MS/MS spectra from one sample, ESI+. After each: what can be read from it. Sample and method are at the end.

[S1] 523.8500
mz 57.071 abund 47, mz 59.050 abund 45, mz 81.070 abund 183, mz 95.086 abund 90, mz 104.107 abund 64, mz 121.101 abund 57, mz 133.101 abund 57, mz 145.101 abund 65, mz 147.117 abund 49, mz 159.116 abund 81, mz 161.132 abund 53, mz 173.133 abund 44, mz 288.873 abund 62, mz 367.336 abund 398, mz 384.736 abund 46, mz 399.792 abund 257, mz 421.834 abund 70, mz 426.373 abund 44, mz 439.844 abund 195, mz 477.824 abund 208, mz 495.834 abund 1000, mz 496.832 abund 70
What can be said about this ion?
Likely inorganic or metal-containing ion. This scan alone may not settle the call. Confidence 0.78. Retention 11.7 min.

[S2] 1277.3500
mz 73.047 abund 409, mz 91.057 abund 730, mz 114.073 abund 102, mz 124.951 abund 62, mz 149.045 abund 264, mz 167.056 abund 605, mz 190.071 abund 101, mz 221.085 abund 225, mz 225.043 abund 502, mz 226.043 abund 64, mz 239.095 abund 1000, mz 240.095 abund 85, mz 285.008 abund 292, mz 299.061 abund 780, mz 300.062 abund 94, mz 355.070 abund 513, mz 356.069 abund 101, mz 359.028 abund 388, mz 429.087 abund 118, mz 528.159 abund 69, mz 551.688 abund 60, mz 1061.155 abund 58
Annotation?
Likely siloxane background ion. Confidence 0.95. Retention 11.1 min.

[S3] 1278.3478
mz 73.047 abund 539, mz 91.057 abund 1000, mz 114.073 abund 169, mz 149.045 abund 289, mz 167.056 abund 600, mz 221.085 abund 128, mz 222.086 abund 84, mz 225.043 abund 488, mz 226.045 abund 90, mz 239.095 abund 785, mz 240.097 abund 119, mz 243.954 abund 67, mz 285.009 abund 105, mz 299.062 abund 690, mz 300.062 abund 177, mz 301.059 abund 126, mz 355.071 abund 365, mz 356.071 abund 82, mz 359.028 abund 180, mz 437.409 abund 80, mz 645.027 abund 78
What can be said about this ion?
Likely siloxane background ion. Confidence 0.95. Retention 11.1 min.

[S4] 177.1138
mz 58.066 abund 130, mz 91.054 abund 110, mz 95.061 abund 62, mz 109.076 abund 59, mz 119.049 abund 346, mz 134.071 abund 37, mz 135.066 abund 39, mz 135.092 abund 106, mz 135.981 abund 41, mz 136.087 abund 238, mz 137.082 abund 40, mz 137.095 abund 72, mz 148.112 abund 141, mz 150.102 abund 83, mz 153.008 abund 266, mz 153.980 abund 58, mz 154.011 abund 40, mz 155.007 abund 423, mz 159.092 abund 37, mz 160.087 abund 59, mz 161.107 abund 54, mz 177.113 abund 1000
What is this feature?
Best ion formula, uncertain: C9H13N4+. This scan alone may not settle the call. Retention 11.8 min.

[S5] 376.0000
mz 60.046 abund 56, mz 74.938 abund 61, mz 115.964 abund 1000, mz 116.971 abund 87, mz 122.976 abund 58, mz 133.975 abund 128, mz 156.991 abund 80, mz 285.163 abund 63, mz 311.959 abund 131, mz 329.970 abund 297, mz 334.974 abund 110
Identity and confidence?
Likely inorganic or metal-containing ion. Confidence 0.80. Retention 10.9 min.

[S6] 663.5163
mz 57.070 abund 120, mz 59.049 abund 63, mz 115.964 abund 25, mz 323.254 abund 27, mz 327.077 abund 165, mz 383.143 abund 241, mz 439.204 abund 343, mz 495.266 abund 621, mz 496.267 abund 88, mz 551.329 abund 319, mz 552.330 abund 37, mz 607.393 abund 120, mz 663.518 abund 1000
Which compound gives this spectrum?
Fragments with one fitting formula: 59.049 C3H7O+, 57.070 C4H9+. Retention 10.9 min.

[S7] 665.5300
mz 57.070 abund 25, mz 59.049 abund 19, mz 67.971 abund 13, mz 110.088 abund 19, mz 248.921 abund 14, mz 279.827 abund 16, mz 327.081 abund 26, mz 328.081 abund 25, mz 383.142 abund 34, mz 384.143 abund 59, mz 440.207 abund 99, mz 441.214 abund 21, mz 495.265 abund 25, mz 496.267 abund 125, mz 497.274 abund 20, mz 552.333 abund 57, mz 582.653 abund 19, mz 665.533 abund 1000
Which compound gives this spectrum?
Fragments with one fitting formula: 59.049 C3H7O+, 57.070 C4H9+. Retention 10.8 min.

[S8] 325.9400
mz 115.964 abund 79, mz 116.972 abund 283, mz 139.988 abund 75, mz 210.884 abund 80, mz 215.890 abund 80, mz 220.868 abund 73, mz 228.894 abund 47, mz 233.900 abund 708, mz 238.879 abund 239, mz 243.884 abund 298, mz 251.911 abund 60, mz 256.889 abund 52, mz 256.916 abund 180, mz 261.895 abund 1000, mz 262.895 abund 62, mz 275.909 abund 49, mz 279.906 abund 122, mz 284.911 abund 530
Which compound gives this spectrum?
Likely inorganic or metal-containing ion. Confidence 0.80. Retention 11.7 min.

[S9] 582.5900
mz 71.051 abund 50, mz 115.964 abund 160, mz 179.842 abund 69, mz 229.887 abund 66, mz 281.294 abund 315, mz 282.278 abund 1000 "C18H36NO+", mz 299.304 abund 161, mz 537.535 abund 80 "C34H69N2O2+ (C2H7N lost)"
What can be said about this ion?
Tentatively N-[2-(hexadecanoylamino)ethyl]octadecanamide, CCCCCCCCCCCCCCCCCC(=O)NCCNC(=O)CCCCCCCCCCCCCCC or a related isomer (C36H72N2O2, [M+NH4]+). Confidence 0.63. Retention 11.2 min.
Candidates for C36H72N2O2 [M+NH4]+, with the chance of each: 63% N-[2-(hexadecanoylamino)ethyl]octadecanamide, CCCCCCCCCCCCCCCCCC(=O)NCCNC(=O)CCCCCCCCCCCCCCC | 37% not listed

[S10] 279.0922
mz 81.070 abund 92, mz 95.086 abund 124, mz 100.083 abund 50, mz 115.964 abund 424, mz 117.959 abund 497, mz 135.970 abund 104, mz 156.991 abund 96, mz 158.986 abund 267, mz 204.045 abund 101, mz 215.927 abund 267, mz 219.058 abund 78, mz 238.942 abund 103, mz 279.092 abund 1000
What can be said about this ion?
Unknown. Retention 10.9 min.

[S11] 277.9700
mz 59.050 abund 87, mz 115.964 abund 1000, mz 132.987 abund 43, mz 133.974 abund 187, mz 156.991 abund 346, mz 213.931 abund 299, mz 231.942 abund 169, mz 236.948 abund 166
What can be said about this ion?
Likely inorganic or metal-containing ion. Confidence 0.80. Retention 11.4 min.

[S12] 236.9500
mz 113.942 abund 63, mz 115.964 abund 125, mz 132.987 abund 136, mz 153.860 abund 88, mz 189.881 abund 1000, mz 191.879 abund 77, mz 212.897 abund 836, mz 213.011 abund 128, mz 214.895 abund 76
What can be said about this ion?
Likely inorganic or metal-containing ion. Confidence 0.65. Retention 11.4 min.

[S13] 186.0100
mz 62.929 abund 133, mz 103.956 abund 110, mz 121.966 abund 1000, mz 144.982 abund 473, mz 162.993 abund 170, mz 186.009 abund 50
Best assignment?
Likely inorganic or metal-containing ion. Confidence 0.80. Retention 11.8 min.

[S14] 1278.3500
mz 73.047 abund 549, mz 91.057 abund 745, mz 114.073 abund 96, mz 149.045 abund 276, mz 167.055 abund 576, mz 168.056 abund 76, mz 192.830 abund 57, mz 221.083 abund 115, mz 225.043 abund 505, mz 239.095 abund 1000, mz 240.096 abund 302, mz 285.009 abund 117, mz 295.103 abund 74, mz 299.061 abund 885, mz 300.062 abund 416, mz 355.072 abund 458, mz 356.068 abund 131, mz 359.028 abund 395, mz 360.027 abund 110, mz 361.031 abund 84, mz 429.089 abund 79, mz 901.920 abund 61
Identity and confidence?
Likely siloxane background ion. Confidence 0.95. Retention 11.6 min.

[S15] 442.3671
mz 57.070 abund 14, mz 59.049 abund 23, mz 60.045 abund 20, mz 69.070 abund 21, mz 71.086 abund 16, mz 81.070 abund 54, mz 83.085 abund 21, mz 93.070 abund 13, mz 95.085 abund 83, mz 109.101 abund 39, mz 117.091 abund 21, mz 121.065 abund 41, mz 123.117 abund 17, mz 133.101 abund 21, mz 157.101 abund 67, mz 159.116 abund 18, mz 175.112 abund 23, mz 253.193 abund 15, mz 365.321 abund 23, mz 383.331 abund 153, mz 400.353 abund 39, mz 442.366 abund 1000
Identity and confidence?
Ranked ion formulas (unconfirmed): C29H48NO2+ (91% of fragment height). If right, neutral C29H47NO2, [M+H]+. Assuming C29H48NO2+: peaks explained: 383.331 C27H43O+, 365.321 C27H41+, 175.112 C12H15O+, 159.116 C12H15+, 157.101 C12H13+, 133.101 C10H13+, 123.117 C9H15+, 121.065 C8H9O+, 117.091 C6H13O2+, 109.101 C8H13+, 95.085 C7H11+, 93.070 C7H9+, 83.085 C6H11+, 81.070 C6H9+, 71.086 C5H11+, 69.070 C5H9+, 60.045 C2H6NO+, 59.049 C3H7O+, 57.070 C4H9+. Retention 11.7 min.

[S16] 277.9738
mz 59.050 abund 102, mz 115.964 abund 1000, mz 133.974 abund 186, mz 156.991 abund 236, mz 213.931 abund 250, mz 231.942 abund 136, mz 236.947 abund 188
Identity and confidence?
Likely inorganic or metal-containing ion. Confidence 0.80. Retention 10.8 min.

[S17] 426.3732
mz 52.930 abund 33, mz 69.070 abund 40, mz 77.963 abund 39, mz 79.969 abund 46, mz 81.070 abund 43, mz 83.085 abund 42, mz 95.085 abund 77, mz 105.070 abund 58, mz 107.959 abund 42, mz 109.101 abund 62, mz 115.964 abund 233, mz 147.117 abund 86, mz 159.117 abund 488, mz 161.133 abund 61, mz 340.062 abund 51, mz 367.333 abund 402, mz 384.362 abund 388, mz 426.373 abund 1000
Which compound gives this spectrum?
Likely siloxane background ion. This scan alone may not settle the call. Confidence 0.92. Retention 11.5 min.

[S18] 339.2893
mz 55.055 abund 280 "C4H7+", mz 57.034 abund 242 "C3H5O+", mz 57.070 abund 280 "C4H9+", mz 67.055 abund 260 "C5H7+", mz 69.070 abund 666 "C5H9+", mz 71.086 abund 286 "C5H11+", mz 81.070 abund 354 "C6H9+", mz 83.086 abund 651 "C6H11+", mz 93.070 abund 89 "C7H9+", mz 95.085 abund 517 "C7H11+", mz 97.101 abund 462 "C7H13+", mz 109.101 abund 235 "C8H13+", mz 111.117 abund 261 "C8H15+", mz 115.964 abund 774, mz 121.101 abund 112 "C9H13+", mz 133.974 abund 102, mz 135.117 abund 274 "C10H15+", mz 156.990 abund 103, mz 275.978 abund 218, mz 293.991 abund 193, mz 298.995 abund 91, mz 339.289 abund 1000 "C21H39O3+ (precursor)"
What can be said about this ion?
Composition C21H39O3+; not identified further. Likely class: Glycerolipids. Confidence 1.00. Retention 10.8 min.

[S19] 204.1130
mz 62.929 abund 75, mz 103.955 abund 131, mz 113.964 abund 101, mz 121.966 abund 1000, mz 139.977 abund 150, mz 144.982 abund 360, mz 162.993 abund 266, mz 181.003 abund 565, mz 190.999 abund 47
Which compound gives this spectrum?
Best ion formula, uncertain: C11H14N3O+. The call may need more than this one scan. Some main peaks are unassigned, so the spectrum may be mixed. Retention 11.8 min.

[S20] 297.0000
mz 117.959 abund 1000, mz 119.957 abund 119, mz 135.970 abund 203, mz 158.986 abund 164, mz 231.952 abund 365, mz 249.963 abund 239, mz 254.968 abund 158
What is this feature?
Likely inorganic or metal-containing ion. Confidence 0.80. Retention 11.5 min.

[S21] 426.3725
mz 60.045 abund 36 "C2H6NO+", mz 69.070 abund 39 "C5H9+", mz 81.070 abund 65 "C6H9+", mz 93.070 abund 35 "C7H9+", mz 95.086 abund 66 "C7H11+", mz 109.101 abund 69 "C8H13+", mz 115.964 abund 142, mz 123.117 abund 41 "C9H15+", mz 133.101 abund 50 "C10H13+", mz 145.102 abund 69 "C11H13+", mz 147.116 abund 67 "C11H15+", mz 149.045 abund 36, mz 149.132 abund 49 "C11H17+", mz 159.117 abund 290 "C12H15+", mz 161.133 abund 65 "C12H17+", mz 176.143 abund 37 "C12H18N+", mz 199.148 abund 49 "C15H19+", mz 218.154 abund 48 "C14H20NO+", mz 367.336 abund 398 "C27H43+ (C2H5NO lost)", mz 384.362 abund 483 "C27H46N+ (C2H2O lost)", mz 385.353 abund 37, mz 426.373 abund 1000 "C29H48NO+ (precursor)"
Which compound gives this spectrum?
Best ion formula, uncertain: C29H48NO+. Confidence 0.76. Retention 11.0 min.
Candidates, with the chance of each: 7% CC(=O)NC1CCC2(C)C(=CC=C3C2CCC2(C)C3CCC2C(C)CCCC(C)C)C1 as [M+H]+ | 4% CC(=O)NC1CC2C3CCC(C(C)CCCC(C)C)C3(C)CCC2C2(C)CCC(O)CC12O as [M+H-2H2O]+ | 89% not listed

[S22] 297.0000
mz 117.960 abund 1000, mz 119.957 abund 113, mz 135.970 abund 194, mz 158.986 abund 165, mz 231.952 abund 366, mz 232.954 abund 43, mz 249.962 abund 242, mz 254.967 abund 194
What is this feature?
Likely inorganic or metal-containing ion. Confidence 0.80. Retention 10.9 min.

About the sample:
Sample origin: Mus musculus
MS platform: Q Exactive
Strain: C57BL/6N
Treatment: sleep deprivation
Extract: methanol-water (4:1)
Material: serum
Method: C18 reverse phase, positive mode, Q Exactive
Data set: ONR Primary - plasma
